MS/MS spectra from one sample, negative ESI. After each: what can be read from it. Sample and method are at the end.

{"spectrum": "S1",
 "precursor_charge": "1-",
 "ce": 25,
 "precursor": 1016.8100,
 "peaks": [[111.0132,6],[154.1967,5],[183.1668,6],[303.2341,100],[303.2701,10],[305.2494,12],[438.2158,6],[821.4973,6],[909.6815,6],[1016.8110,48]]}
Likely formula C61H112NO8P ([M-H]-, ion C61H111NO8P-). (p = 0.72). Observed at 15.9 min.
Assigned peaks: 303.2341 C20H31O2-; 303.2701 C21H35O-; 305.2494 C20H33O2-; 1016.8110 C61H111NO8P- precursor

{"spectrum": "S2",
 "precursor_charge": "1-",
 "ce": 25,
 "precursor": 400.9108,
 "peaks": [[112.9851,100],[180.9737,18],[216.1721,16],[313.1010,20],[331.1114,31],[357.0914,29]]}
Likely inorganic or metal-containing ion. (p = 0.80). Observed at 15.9 min.

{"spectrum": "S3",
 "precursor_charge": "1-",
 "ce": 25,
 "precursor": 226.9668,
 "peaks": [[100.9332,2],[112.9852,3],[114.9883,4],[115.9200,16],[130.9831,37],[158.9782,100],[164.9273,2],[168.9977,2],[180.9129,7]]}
Likely inorganic or metal-containing ion. (p = 0.80). Observed at 15.9 min.

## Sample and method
Sample origin: Homo sapiens
Mass spectrometer: ABI Sciex 6600 TripleTOF
Preparation in this study: Cells washed with PBS, extracted with cold methanol/acetonitrile (1:1), dried, redissolved in acetonitrile/water; HILIC (BEH Amide) with ammonium acetate/hydroxide and acetonitrile gradient; AB Sciex 6600 TripleTOF, positive and negative modes.
This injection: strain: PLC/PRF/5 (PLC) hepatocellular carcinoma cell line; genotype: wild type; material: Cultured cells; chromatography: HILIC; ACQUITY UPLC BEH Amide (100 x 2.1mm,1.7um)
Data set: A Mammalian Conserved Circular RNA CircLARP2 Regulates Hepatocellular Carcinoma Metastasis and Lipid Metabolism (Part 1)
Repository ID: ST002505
